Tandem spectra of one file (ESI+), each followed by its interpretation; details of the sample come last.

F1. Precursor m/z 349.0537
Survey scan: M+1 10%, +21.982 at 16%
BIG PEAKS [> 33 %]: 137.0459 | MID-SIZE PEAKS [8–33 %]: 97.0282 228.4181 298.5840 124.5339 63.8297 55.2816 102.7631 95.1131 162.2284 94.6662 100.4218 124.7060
[M+H]+ of C10H13N4O8P; best candidate, uncertain: Inosine-5'-monophosphate, O=c1nc[nH]c2c1ncn2C1OC(COP(=O)(O)O)C(O)C1O. Some main peaks are unassigned, so the spectrum may be mixed. RT = 13.7 min Energy setting: 50.

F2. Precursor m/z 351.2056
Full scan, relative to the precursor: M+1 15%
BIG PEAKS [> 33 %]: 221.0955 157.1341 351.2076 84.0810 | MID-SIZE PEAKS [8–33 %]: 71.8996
Tentative composition C14H29N4O6+. What was isolated is the M+2 isotope of that ion. RT = 13.7 min Energy setting: 50.

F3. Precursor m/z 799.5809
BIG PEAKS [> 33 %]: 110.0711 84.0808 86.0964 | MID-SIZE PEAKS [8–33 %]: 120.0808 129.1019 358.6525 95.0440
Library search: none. No confident formula. Low-mass fragments fit 129.1019 C6H13N2O+, 120.0808 C8H10N+, 110.0711 C5H8N3+, 86.0964 C5H12N+, 84.0808 C5H10N+. Possible markers: 120.0808 (phenylalanine immonium), 110.0711 (histidine immonium), 86.0964 (leucine or isoleucine immonium). The spectrum may be mixed. RT = 13.7 min Energy setting: 50.

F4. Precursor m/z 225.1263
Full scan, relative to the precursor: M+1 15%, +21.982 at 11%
BIG PEAKS [> 33 %]: 58.0650 [C3H8N+] 168.0686 [C5H14NO3S+] 225.1270 [C8H21N2O3S+ precursor] | MID-SIZE PEAKS [8–33 %]: 167.8289 140.9915
Tentative composition C8H21N2O3S+. RT = 13.7 min Energy setting: 50.

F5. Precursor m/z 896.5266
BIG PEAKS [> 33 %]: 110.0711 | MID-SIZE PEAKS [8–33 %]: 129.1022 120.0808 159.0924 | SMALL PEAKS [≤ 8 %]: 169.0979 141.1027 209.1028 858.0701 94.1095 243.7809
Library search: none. No confident formula. Low-mass fragments fit 129.1022 C6H13N2O+, 120.0808 C8H10N+, 110.0711 C5H8N3+. Possible markers: 120.0808 (phenylalanine immonium), 110.0711 (histidine immonium). The spectrum may be mixed. RT = 13.7 min Energy setting: 50.

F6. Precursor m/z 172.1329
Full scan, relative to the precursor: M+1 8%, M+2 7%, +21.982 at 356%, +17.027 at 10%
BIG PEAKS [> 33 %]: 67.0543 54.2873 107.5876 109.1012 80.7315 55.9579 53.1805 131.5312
Ion formula C9H18NO2+; adduct and structure open. Some main peaks are unassigned, so the spectrum may be mixed. RT = 13.7 min Energy setting: 50.

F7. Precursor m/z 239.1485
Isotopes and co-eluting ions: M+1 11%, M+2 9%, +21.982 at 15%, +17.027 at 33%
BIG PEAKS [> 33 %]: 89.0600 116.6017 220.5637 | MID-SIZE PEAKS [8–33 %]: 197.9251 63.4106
Ion formula C10H23O6+; adduct and structure open. This scan alone may not settle the call. RT = 13.7 min Energy setting: 50.

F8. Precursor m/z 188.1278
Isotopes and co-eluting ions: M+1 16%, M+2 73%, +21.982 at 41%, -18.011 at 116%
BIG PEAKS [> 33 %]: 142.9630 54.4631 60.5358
Ion formula C9H18NO3+; adduct and structure open. This scan alone may not settle the call. Some main peaks are unassigned, so the spectrum may be mixed. RT = 13.7 min Energy setting: 50.

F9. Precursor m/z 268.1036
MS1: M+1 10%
BIG PEAKS [> 33 %]: 136.0615 [C5H6N5+] | MID-SIZE PEAKS [8–33 %]: 103.3925 87.3445 | SMALL PEAKS [≤ 8 %]: 234.2229 98.9834 54.2160 62.2634 52.3230
Ion formula C10H14N5O4+; adduct and structure open. RT = 13.7 min Energy setting: 50.
Ranked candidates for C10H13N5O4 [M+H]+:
2-(hydroxymethyl)-5-(2-imino-1H-purin-9-yl)oxolane-3,4-diol, N=c1nc2c(c[nH]1)ncn2C1OC(CO)C(O)C1O: 0.16
Adenosine, Nc1ncnc2c1ncn2C1OC(CO)C(O)C1O: 0.07
Nc1nncc2c1ncn2C1OC(CO)C(O)C1O: 0.05
2-(6-aminopurin-9-yl)oxane-3,4,5-triol, Nc1ncnc2c1ncn2C1OCC(O)C(O)C1O: 0.05
something else: 0.67

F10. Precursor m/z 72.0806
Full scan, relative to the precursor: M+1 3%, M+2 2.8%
BIG PEAKS [> 33 %]: 72.0807 [C4H10N+ precursor] | MID-SIZE PEAKS [8–33 %]: 55.0542 [C4H7+] 44.0492 [C2H6N+] 54.3675
Ion C4H10N+, likely [M+H]+ of C4H9N; structure open. RT = 13.7 min Energy setting: 50.
Ranked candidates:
Pyrrolidine, C1CCNC1 as [M+H]+: 0.22
1-aminobutan-2-ol, CCC(O)CN as [M+H-H2O]+: 0.03
something else: 0.75

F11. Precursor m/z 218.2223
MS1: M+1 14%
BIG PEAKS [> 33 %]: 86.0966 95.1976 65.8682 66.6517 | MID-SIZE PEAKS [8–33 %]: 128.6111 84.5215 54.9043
Tentative composition C11H28N3O+. This scan alone may not settle the call. Some main peaks are unassigned, so the spectrum may be mixed. RT = 13.7 min Energy setting: 50.

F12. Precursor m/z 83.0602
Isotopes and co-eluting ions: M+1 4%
BIG PEAKS [> 33 %]: 42.0338 [C2H4N+] | MID-SIZE PEAKS [8–33 %]: 83.0603 [C4H7N2+ precursor] | SMALL PEAKS [≤ 8 %]: 61.0567 55.5770 46.2875
Ion formula C4H7N2+; adduct and structure open. This scan alone may not settle the call. RT = 13.7 min Energy setting: 50.

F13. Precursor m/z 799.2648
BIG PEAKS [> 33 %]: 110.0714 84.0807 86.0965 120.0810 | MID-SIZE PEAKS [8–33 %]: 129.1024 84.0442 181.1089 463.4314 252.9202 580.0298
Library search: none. No confident formula. Low-mass fragments fit 129.1024 C6H13N2O+, 120.0810 C8H10N+, 110.0714 C5H8N3+, 86.0965 C5H12N+, 84.0807 C5H10N+, 84.0442 C4H6NO+. Possible markers: 120.0810 (phenylalanine immonium), 110.0714 (histidine immonium), 86.0965 (leucine or isoleucine immonium). The spectrum may be mixed. RT = 13.7 min Energy setting: 50.

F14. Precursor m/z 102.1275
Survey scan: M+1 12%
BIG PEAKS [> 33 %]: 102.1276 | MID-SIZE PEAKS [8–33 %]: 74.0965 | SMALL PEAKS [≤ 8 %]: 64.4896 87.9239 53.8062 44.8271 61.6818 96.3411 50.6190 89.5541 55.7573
Ion formula C6H16N+; adduct and structure open. This scan alone may not settle the call. RT = 13.7 min Energy setting: 50.

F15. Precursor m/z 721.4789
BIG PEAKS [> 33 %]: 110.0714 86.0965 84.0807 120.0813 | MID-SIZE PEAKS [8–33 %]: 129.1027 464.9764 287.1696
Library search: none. No confident formula. Low-mass fragments fit 110.0714 C5H8N3+, 86.0965 C5H12N+, 84.0807 C5H10N+. Possible markers: 110.0714 (histidine immonium), 86.0965 (leucine or isoleucine immonium), 84.0807 (lysine or pipecolate immonium). RT = 13.7 min Energy setting: 50.

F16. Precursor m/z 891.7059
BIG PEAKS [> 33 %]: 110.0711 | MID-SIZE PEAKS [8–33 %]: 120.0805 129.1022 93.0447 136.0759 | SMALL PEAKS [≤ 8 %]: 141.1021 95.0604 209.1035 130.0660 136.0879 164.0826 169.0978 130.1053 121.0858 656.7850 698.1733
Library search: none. No confident formula. Low-mass fragments fit 141.1021 C7H13N2O+, 136.0759 C8H10NO+, 129.1022 C6H13N2O+, 120.0805 C8H10N+, 110.0711 C5H8N3+, 95.0604 C5H7N2+, 93.0447 C5H5N2+. Possible markers: 120.0805 (phenylalanine immonium), 110.0711 (histidine immonium). RT = 13.7 min Energy setting: 50.

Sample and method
Organism: Homo sapiens (uninfected)
Acquired on: Thermo Orbitrap Exploris 240
Time: 8 h
Treatment: vehicle (DMSO)
Material: red blood cells
Health: uninfected
Run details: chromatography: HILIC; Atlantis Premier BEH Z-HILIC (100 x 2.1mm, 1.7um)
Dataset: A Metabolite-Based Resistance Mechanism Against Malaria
